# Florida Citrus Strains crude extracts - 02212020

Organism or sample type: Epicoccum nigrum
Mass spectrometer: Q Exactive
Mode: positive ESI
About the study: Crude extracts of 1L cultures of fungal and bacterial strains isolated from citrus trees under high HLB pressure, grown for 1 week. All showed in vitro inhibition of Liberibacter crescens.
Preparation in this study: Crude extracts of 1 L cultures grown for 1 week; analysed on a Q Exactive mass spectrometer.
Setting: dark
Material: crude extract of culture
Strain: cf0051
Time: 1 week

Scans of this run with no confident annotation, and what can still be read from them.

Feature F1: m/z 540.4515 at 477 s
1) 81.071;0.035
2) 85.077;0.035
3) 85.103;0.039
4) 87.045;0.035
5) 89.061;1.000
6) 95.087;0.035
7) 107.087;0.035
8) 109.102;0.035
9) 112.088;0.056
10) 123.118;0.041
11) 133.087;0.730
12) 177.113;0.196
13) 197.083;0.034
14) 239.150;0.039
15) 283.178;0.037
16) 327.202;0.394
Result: Tentatively CCCCCCCCCCCCCCOCCOCCOCCOCCOCCOCCOCCO or a related isomer (C28H58O8, [M+NH4]+).
Peak assignments: 123.118 = C9H15+; 327.202 = C14H31O8+
Candidates for C28H58O8 [M+NH4]+, with the chance of each: CCCCCCCCCCCCCCOCCOCCOCCOCCOCCOCCOCCO, p=59%; something else, p=41%

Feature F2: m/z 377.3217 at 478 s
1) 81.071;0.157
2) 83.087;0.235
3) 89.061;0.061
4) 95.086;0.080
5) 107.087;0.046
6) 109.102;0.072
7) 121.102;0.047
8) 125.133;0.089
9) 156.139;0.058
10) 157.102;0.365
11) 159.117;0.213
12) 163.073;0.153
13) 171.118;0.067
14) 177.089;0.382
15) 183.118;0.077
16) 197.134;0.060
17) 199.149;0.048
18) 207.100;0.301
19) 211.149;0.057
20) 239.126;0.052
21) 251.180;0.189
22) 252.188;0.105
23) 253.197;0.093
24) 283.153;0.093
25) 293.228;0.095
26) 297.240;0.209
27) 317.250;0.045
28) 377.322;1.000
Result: Best ion formula, uncertain: C28H41+.
Peak assignments: 81.071 = C6H9+; 83.087 = C6H11+; 95.086 = C7H11+; 107.087 = C8H11+; 109.102 = C8H13+; 121.102 = C9H13+; 125.133 = C9H17+; 157.102 = C12H13+; 159.117 = C12H15+; 171.118 = C13H15+; 183.118 = C14H15+; 197.134 = C15H17+; 199.149 = C15H19+; 211.149 = C16H19+; 251.180 = C19H23+; 252.188 = C19H24+•; 253.197 = C19H25+; 293.228 = C22H29+ (C6H12 lost); 377.322 = C28H41+ precursor
Candidates for C28H44O2 [M+H-2H2O]+, with the chance of each: 1alpha-hydroxyvitamin D2, C=C1C(=CC=C2CCCC3(C)C2CCC3C(C)C=CC(C)C(C)C)CC(O)CC1O, p=49%; something else, p=51%

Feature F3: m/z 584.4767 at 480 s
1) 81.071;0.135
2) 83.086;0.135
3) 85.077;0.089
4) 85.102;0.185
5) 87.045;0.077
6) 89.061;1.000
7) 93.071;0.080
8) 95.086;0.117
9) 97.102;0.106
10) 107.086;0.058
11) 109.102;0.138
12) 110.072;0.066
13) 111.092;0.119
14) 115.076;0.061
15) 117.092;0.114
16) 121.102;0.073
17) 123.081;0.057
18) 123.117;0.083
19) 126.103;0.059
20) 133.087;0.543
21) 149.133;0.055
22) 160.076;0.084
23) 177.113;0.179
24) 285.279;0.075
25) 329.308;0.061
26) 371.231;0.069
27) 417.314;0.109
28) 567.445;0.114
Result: Likely formula C30H62O9 ([M+NH4]+, ion C30H66NO9+). A better scan would help confirm this.
Peak assignments: 81.071 = C6H9+; 83.086 = C6H11+; 85.102 = C6H13+; 87.045 = C4H7O2+; 89.061 = C4H9O2+; 93.071 = C7H9+; 95.086 = C7H11+; 97.102 = C7H13+; 107.086 = C8H11+; 109.102 = C8H13+; 115.076 = C6H11O2+; 117.092 = C6H13O2+; 121.102 = C9H13+; 123.081 = C8H11O+; 123.117 = C9H15+; 133.087 = C6H13O3+; 149.133 = C11H17+; 160.076 = C10H10NO+; 177.113 = C8H17O4+; 371.231 = C16H35O9+
Candidates for C30H62O9 [M+NH4]+, with the chance of each: CCCCCCCCCCCCCCOCCOCCOCCOCCOCCOCCOCCOCCO, p=48%; something else, p=52%

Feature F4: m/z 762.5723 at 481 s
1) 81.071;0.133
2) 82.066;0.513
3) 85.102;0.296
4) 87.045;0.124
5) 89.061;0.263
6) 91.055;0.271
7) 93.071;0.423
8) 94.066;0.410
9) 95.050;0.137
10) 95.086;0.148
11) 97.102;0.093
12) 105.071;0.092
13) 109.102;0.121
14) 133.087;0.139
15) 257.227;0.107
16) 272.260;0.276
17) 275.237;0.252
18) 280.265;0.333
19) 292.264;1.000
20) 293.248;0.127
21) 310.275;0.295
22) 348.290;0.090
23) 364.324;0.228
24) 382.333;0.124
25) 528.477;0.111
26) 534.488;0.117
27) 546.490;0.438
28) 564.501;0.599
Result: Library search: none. Formula: undetermined. Small ions: 133.087 C6H13O3+, 109.102 C8H13+, 105.071 C8H9+, 97.102 C7H13+, 95.086 C7H11+, 95.050 C6H7O+, 94.066 C6H8N+, 93.071 C7H9+, 91.055 C7H7+, 89.061 C4H9O2+, 87.045 C4H7O2+, 85.102 C6H13+, 82.066 C5H8N+, 81.071 C6H9+.

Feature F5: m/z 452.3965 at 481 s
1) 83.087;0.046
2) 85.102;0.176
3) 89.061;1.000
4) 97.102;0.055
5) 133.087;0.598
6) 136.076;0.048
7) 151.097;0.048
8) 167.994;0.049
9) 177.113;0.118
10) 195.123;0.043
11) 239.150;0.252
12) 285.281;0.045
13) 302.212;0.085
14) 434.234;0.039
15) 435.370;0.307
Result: Tentatively CCCCCCCCCCCCCCOCCOCCOCCOCCOCCO or a related isomer (C24H50O6, [M+NH4]+). Likely class: Organooxygen compounds.
Peak assignments: 83.087 = C6H11+; 85.102 = C6H13+; 97.102 = C7H13+; 151.097 = C6H15O4+; 195.123 = C8H19O5+; 239.150 = C10H23O6+; 435.370 = C24H51O6+ (NH3 lost)
Candidates for C24H50O6 [M+NH4]+, with the chance of each: CCCCCCCCCCCCCCOCCOCCOCCOCCOCCO, p=33%; something else, p=67%

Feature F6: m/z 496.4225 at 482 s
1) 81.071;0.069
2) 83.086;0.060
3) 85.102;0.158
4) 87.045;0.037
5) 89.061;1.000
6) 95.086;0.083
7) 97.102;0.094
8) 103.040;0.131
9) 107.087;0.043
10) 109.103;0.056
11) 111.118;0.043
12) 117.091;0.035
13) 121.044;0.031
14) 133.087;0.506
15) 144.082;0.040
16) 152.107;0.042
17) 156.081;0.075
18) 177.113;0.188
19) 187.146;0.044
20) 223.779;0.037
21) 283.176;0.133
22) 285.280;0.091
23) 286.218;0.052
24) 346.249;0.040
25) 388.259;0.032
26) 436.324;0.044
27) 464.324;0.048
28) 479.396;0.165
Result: Tentatively 3,6,9,12,15,18-Hexaoxadotriacontan-1-ol, CCCCCCCCCCCCCCOCCOCCOCCOCCOCCOCCO or a related isomer (C26H54O7, [M+NH4]+).
Peak assignments: 81.071 = C6H9+; 83.086 = C6H11+; 85.102 = C6H13+; 95.086 = C7H11+; 97.102 = C7H13+; 103.040 = C4H7O3+; 107.087 = C8H11+; 109.103 = C8H13+; 111.118 = C8H15+; 283.176 = C12H27O7+; 479.396 = C26H55O7+ (NH3 lost)
Candidates for C26H54O7 [M+NH4]+, with the chance of each: 3,6,9,12,15,18-Hexaoxadotriacontan-1-ol, CCCCCCCCCCCCCCOCCOCCOCCOCCOCCOCCO, p=34%; something else, p=66%

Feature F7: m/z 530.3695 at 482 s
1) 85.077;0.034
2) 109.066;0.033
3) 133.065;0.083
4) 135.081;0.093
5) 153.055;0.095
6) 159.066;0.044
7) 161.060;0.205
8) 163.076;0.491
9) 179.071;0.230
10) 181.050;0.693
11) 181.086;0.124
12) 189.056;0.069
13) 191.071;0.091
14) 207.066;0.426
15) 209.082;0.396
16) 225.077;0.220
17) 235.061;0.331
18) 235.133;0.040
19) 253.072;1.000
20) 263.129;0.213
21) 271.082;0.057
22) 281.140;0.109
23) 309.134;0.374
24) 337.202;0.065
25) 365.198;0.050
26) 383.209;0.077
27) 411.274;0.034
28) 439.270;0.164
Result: Likely formula C28H48O8 ([M+NH4]+, ion C28H52NO8+).
Peak assignments: 133.065 = C9H9O+; 135.081 = C9H11O+; 153.055 = C8H9O3+; 159.066 = C7H11O4+; 161.060 = C10H9O2+; 163.076 = C10H11O2+; 179.071 = C10H11O3+; 181.050 = C9H9O4+; 189.056 = C11H9O3+; 191.071 = C11H11O3+; 207.066 = C11H11O4+; 209.082 = C11H13O4+; 225.077 = C11H13O5+; 235.061 = C12H11O5+; 253.072 = C12H13O6+; 263.129 = C15H19O4+; 271.082 = C12H15O7+; 281.140 = C15H21O5+

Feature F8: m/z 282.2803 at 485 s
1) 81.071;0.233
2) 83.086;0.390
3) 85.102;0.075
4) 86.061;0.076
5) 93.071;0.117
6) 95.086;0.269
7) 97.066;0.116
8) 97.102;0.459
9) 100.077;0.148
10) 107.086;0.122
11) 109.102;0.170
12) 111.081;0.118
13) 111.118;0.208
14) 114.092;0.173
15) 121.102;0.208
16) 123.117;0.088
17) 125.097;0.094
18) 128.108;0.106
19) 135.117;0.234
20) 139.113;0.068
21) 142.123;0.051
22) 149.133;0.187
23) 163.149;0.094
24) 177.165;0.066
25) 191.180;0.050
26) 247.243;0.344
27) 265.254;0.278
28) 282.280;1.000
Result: Tentatively the lipid FA 18:1 amide (C18H35NO, [M+H]+).
Peak assignments: 81.071 = C6H9+; 83.086 = C6H11+; 85.102 = C6H13+; 86.061 = C4H8NO+; 93.071 = C7H9+; 95.086 = C7H11+; 97.066 = C6H9O+; 97.102 = C7H13+; 100.077 = C5H10NO+; 107.086 = C8H11+; 109.102 = C8H13+; 111.081 = C7H11O+; 111.118 = C8H15+; 114.092 = C6H12NO+; 121.102 = C9H13+; 123.117 = C9H15+; 125.097 = C8H13O+; 128.108 = C7H14NO+; 135.117 = C10H15+; 139.113 = C9H15O+; 142.123 = C8H16NO+; 149.133 = C11H17+; 247.243 = C18H31+ (H2O + NH3 lost); 265.254 = C18H33O+ (NH3 lost); 282.280 = C18H36NO+ precursor

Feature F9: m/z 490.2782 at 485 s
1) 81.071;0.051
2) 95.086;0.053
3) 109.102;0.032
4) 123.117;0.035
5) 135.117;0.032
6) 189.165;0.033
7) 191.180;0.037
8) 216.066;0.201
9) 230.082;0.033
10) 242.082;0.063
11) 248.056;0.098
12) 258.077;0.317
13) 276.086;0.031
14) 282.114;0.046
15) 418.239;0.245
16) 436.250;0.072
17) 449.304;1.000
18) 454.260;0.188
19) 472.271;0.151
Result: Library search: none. Formula: undetermined. Small ions: 95.086 C7H11+, 81.071 C6H9+.

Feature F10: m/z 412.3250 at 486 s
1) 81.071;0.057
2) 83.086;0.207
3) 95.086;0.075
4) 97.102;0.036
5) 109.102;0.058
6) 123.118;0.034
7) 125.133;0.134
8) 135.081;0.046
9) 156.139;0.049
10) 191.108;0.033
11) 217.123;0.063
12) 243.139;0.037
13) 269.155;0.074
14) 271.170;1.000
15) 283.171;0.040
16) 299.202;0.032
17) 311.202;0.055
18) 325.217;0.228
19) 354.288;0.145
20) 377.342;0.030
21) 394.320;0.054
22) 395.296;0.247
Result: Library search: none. Formula: undetermined. Small ions: 125.133 C9H17+, 109.102 C8H13+, 95.086 C7H11+, 83.086 C6H11+, 81.071 C6H9+.

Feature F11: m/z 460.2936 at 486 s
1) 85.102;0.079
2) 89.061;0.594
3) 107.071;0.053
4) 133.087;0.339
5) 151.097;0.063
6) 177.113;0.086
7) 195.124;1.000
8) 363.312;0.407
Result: [M+NH4]+ of C20H42O8S; probably CCCCCCCCCCCCOCCOCCOCCOCCOS(=O)(=O)O or a near isomer. Likely class: Organic sulfuric acids and derivatives.
Peak assignments: 85.102 = C6H13+; 89.061 = C4H9O2+; 107.071 = C4H11O3+; 133.087 = C6H13O3+; 151.097 = C6H15O4+; 177.113 = C8H17O4+; 195.124 = C8H19O5+; 363.312 = C20H43O5+ (H3NO3S lost)
Candidates for C20H42O8S [M+NH4]+, with the chance of each: CCCCCCCCCCCCOCCOCCOCCOCCOS(=O)(=O)O, p=74%; something else, p=26%

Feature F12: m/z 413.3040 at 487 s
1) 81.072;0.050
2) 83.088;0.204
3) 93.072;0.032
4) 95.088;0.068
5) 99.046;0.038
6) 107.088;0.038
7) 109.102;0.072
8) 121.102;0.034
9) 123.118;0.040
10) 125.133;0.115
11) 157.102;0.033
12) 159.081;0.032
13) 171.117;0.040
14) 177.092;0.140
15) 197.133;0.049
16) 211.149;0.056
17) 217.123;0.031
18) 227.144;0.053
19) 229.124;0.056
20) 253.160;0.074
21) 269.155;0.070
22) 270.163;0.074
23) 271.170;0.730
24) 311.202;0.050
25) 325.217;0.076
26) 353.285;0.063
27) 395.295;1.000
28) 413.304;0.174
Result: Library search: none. Tentative formulas, best first: C25H42NaO3+, score 0.24. Mass differences fit H2O to 395.295. Small ions: 125.133 C9H17+, 109.102 C8H13+.

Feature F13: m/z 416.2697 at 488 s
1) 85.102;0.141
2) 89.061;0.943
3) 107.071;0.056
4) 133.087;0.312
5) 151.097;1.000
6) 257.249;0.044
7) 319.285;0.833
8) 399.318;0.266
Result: Tentatively 2-[2-(2-dodecoxyethoxy)ethoxy]ethyl hydrogen sulfate, CCCCCCCCCCCCOCCOCCOCCOS(=O)(=O)O or a related isomer (C18H38O7S, [M+NH4]+).
Peak assignments: 85.102 = C6H13+; 89.061 = C4H9O2+; 107.071 = C4H11O3+; 133.087 = C6H13O3+; 151.097 = C6H15O4+; 257.249 = C16H33O2+; 319.285 = C18H39O4+ (H3NO3S lost)
Candidates for C18H38O7S [M+NH4]+, with the chance of each: 2-[2-(2-dodecoxyethoxy)ethoxy]ethyl hydrogen sulfate, CCCCCCCCCCCCOCCOCCOCCOS(=O)(=O)O, p=55%; something else, p=45%

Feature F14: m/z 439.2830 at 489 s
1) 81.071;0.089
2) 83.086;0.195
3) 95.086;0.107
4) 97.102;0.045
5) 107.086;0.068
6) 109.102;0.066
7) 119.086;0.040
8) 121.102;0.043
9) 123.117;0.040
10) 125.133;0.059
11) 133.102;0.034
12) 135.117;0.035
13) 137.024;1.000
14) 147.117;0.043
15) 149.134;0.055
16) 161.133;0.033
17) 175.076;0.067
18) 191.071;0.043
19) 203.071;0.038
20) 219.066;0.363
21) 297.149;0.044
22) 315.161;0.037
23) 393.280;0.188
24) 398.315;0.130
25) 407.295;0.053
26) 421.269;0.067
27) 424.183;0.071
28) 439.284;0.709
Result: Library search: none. Tentative formulas, best first: C21H44O7P+, score 0.60; C23H39N2O6+, score 0.26; C26H40NaO4+, score 0.11. If right, neutral C21H43O7P, [M+H]+. Assuming C21H44O7P+: peaks explained: 393.280 C20H42O5P+, 191.071 C11H11O3+, 175.076 C11H11O2+, 149.134 C11H17+, 147.117 C11H15+, 137.024 C7H5O3+, 125.133 C9H17+, 123.117 C9H15+, 121.102 C9H13+, 109.102 C8H13+, 107.086 C8H11+, 97.102 C7H13+, 95.086 C7H11+, 83.086 C6H11+, 81.071 C6H9+.

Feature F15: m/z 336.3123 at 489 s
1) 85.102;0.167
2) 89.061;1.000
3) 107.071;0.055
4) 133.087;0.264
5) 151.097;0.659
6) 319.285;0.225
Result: [M+NH4]+ of C18H38O4; probably Triethylene Glycol Monododecyl Ether, CCCCCCCCCCCCOCCOCCOCCO or a near isomer. Likely class: Organooxygen compounds.
Peak assignments: 85.102 = C6H13+; 107.071 = C4H11O3+; 151.097 = C6H15O4+; 319.285 = C18H39O4+ (NH3 lost)
Candidates for C18H38O4 [M+NH4]+, with the chance of each: Triethylene Glycol Monododecyl Ether, CCCCCCCCCCCCOCCOCCOCCO, p=72%; 2-[2-[2-(10-methylundecoxy)ethoxy]ethoxy]ethanol, CC(C)CCCCCCCCCOCCOCCOCCO, p=6%; 2-[2-[2-(3-methylundecoxy)ethoxy]ethoxy]ethanol, CCCCCCCCC(C)CCOCCOCCOCCO, p=5%; 2-[2-[2-(9-methylundecoxy)ethoxy]ethoxy]ethanol, CCC(C)CCCCCCCCOCCOCCOCCO, p=4%; 2-[2-[2-(5-methylundecoxy)ethoxy]ethoxy]ethanol, CCCCCCC(C)CCCCOCCOCCOCCO, p=3%; something else, p=10%

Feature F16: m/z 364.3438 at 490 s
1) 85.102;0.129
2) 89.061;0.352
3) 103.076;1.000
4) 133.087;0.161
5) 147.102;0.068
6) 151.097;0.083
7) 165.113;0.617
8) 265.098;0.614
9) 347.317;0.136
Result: Tentatively 1-[2-[2-(2-methoxyethoxy)ethoxy]ethoxy]tridecane, CCCCCCCCCCCCCOCCOCCOCCOC or a related isomer (C20H42O4, [M+NH4]+). Likely class: Organooxygen compounds.
Peak assignments: 85.102 = C6H13+; 103.076 = C5H11O2+; 147.102 = C7H15O3+; 151.097 = C6H15O4+; 165.113 = C7H17O4+; 347.317 = C20H43O4+ (NH3 lost)
Candidates for C20H42O4 [M+NH4]+, with the chance of each: 1-[2-[2-(2-methoxyethoxy)ethoxy]ethoxy]tridecane, CCCCCCCCCCCCCOCCOCCOCCOC, p=63%; something else, p=37%

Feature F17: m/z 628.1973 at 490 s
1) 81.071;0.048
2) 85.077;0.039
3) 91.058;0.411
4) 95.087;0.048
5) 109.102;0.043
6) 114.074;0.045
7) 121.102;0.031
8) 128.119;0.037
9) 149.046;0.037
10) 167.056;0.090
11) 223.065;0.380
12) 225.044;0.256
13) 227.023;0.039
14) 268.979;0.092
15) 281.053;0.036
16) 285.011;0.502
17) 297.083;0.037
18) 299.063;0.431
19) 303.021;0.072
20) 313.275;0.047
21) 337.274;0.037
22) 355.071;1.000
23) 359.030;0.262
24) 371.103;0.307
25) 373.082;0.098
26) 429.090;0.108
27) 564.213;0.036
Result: Reads as siloxane background ion.

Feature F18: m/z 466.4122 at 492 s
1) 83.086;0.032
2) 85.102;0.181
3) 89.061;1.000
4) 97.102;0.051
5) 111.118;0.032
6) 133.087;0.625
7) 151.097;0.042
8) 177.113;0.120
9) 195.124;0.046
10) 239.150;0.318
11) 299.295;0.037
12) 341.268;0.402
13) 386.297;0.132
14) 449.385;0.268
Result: Tentatively CCCCCCCCCCCCCCCOCCOCCOCCOCCOCCO or a related isomer (C25H52O6, [M+NH4]+). Likely class: Organooxygen compounds.
Peak assignments: 85.102 = C6H13+; 97.102 = C7H13+; 151.097 = C6H15O4+; 195.124 = C8H19O5+; 239.150 = C10H23O6+; 449.385 = C25H53O6+ (NH3 lost)
Candidates for C25H52O6 [M+NH4]+, with the chance of each: CCCCCCCCCCCCCCCOCCOCCOCCOCCOCCO, p=52%; something else, p=48%

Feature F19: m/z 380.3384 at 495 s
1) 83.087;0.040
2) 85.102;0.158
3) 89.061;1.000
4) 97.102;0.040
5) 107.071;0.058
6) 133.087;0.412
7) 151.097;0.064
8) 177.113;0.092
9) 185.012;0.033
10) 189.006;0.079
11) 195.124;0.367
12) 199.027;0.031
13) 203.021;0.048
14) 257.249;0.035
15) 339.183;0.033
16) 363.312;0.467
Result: [M+NH4]+ of C20H42O5; probably 3,6,9,12-Tetraoxatetracosan-1-ol, CCCCCCCCCCCCOCCOCCOCCOCCO or a near isomer.
Peak assignments: 85.102 = C6H13+; 107.071 = C4H11O3+; 151.097 = C6H15O4+; 195.124 = C8H19O5+; 363.312 = C20H43O5+ (NH3 lost)
Candidates for C20H42O5 [M+NH4]+, with the chance of each: 3,6,9,12-Tetraoxatetracosan-1-ol, CCCCCCCCCCCCOCCOCCOCCOCCO, p=74%; 2-[2-[2-[2-(3-methylundecoxy)ethoxy]ethoxy]ethoxy]ethanol, CCCCCCCCC(C)CCOCCOCCOCCOCCO, p=6%; something else, p=20%
